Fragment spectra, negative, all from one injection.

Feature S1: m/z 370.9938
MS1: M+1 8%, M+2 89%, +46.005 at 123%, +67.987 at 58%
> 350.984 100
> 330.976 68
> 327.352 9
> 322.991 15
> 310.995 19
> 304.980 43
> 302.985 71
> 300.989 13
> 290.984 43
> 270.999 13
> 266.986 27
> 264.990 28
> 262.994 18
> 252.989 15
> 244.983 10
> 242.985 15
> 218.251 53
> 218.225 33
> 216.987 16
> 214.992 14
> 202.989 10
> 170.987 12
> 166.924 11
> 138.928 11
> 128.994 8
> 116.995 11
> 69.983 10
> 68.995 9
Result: Precursor loses HF to 350.984, CH4S to 322.991. RT 412 s. CE 40.

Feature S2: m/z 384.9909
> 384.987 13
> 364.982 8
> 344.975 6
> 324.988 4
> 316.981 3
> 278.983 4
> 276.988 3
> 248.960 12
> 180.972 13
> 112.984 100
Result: Reads as inorganic or metal-containing ion. This scan alone may not settle the call. The spectrum may be mixed. RT 411 s. CE 40.

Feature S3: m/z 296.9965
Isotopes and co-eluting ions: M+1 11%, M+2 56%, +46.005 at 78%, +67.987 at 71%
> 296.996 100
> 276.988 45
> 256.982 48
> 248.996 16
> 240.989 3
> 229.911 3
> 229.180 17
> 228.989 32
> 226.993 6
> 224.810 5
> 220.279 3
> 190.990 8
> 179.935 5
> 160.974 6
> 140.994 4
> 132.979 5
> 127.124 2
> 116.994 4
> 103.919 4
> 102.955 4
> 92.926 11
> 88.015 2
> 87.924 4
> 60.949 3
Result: Reads as inorganic or metal-containing ion. This scan alone may not settle the call. RT 413 s. CE 40.

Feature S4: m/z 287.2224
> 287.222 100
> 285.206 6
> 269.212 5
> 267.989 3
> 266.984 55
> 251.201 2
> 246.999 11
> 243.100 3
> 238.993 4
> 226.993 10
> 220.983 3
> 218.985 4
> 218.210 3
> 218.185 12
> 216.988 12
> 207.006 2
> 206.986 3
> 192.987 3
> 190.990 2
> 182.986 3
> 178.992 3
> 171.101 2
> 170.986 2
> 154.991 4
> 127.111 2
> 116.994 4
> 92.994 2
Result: Ion formula probably C16H31O4-. The spectrum may be mixed. RT 410 s. CE 40.

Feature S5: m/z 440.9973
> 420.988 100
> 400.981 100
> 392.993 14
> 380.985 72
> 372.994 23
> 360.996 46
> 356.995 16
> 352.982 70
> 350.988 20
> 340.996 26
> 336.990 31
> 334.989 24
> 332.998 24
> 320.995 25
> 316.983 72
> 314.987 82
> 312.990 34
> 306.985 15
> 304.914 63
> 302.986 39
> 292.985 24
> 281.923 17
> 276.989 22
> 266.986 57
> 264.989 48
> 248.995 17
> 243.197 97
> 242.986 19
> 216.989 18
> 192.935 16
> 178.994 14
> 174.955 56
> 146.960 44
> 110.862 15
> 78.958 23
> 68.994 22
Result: Precursor loses HF to 420.988. The spectrum may be mixed. RT 410 s. CE 40.

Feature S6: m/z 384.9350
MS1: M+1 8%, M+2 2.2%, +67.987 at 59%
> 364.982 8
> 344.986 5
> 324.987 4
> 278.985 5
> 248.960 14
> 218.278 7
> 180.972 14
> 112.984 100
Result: Likely salt cluster ion: C6O6F9Na2-. RT 412 s. CE 40.

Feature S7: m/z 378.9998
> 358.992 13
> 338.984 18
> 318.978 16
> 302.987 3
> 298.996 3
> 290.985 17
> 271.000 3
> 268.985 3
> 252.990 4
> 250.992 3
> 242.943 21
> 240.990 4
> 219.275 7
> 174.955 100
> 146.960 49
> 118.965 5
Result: Reads as inorganic or metal-containing ion. The spectrum may be mixed. RT 410 s. CE 40.

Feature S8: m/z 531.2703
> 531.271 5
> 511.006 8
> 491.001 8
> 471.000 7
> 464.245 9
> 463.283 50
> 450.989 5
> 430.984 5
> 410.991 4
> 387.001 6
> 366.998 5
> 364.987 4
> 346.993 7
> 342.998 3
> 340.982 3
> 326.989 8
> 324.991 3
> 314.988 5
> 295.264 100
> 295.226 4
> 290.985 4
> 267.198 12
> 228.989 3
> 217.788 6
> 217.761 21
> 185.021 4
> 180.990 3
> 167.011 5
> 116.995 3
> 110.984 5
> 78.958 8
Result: C24H45NaO9P-; most likely C23H45O7P as [M-H+HCOONa]-. No structure assigned. Another ion of the same compound would help confirm this. The spectrum may be mixed. RT 413 s. CE 40.
Assigned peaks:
  m/z 78.958 O3P-
  m/z 295.264 C19H35O2-
  m/z 531.271 C24H45NaO9P- precursor

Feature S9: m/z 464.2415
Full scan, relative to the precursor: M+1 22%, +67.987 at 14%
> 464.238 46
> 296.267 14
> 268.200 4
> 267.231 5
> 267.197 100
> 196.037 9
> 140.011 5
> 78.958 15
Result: Probably PE 16:1, C21H40NO8P, as [M-H]-. RT 411 s. CE 40.
Assigned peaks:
  m/z 78.958 O3P-
  m/z 140.011 C2H7NO4P-
  m/z 267.197 C16H27O3-
  m/z 267.231 C17H31O2-
  m/z 464.238 C21H39NO8P- precursor

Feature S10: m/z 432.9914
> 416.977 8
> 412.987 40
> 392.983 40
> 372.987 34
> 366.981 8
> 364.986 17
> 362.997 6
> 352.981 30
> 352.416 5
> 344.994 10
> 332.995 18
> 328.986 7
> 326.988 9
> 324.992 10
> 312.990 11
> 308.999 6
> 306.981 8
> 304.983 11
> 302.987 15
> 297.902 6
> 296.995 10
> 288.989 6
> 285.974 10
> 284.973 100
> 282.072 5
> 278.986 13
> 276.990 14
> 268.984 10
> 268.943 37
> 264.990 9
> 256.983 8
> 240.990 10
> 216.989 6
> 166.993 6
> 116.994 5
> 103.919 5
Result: Reads as metal adduct ion. The spectrum may be mixed. RT 413 s. CE 40.

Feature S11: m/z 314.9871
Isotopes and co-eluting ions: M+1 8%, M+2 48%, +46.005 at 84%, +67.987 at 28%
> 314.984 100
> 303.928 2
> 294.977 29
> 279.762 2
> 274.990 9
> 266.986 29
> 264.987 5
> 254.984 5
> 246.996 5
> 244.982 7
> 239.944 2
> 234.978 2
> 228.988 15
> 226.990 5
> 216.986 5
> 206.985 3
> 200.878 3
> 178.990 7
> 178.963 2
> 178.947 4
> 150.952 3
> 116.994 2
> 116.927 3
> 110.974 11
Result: Ion formula probably C14H7ClF3OS-. RT 411 s. CE 40.
Assigned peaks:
  m/z 116.994 C5F3-
  m/z 244.982 C13H6ClOS-
  m/z 264.987 C13H7ClFOS-
  m/z 294.977 C14H6ClF2OS-
  m/z 314.984 C14H7ClF3OS- precursor

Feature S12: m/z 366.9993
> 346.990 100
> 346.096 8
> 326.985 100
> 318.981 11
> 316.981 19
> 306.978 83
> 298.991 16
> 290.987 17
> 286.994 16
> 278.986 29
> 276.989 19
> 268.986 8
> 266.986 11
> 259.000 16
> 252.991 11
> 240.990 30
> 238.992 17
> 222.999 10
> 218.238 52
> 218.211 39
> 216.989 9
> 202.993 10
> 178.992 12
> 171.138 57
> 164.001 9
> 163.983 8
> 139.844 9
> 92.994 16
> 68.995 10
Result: Precursor loses HF to 346.990, C2H4O2 to 306.978. The spectrum may be mixed. RT 411 s. CE 40.

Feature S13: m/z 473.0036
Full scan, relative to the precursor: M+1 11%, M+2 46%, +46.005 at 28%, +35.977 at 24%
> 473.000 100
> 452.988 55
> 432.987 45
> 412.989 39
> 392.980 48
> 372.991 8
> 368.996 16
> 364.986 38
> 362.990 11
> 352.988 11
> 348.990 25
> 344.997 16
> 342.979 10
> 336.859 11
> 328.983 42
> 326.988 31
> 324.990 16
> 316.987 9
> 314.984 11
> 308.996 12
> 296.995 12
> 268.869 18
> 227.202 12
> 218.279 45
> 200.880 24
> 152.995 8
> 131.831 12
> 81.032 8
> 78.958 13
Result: Reads as metal adduct ion. This scan alone may not settle the call. RT 413 s. CE 40.

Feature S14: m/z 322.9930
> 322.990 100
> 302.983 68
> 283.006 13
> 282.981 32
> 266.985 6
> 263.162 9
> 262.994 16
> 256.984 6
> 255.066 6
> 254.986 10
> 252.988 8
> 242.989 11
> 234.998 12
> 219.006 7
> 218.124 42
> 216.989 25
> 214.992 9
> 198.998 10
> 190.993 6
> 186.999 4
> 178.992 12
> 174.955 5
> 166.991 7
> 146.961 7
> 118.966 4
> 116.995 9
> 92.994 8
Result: Ion formula probably C11H4F5N2O2S-. The spectrum may be mixed. RT 412 s. CE 40.
Assigned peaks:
  m/z 92.994 C3F3-
  m/z 116.995 C5F3-
  m/z 178.992 C7F5-
  m/z 186.999 C8H2F3O2-
  m/z 198.998 C9H2F3O2-
  m/z 219.006 C9H3F4O2-
  m/z 254.986 C7H3F4N2O2S-
  m/z 282.981 C10H4F5O2S-
  m/z 302.983 C11H3F4N2O2S-
  m/z 322.990 C11H4F5N2O2S- precursor

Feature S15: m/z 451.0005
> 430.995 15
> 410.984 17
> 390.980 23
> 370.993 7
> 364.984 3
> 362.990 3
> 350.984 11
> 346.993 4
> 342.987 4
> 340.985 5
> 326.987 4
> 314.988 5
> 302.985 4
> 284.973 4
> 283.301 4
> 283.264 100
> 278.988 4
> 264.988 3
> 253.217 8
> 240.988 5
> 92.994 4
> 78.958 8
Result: Unassigned. The spectrum may be mixed. RT 412 s. CE 40.

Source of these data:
Source: Edwardsiella tarda
Instrument: Agilent 6470A
Strain: ATCC 15947
Treatment: exogenous L-arginine
Time: 5 h
Material: Bacterial cells
Medium: M9 minimal medium
Sample: sample source: Wild-type
Dataset: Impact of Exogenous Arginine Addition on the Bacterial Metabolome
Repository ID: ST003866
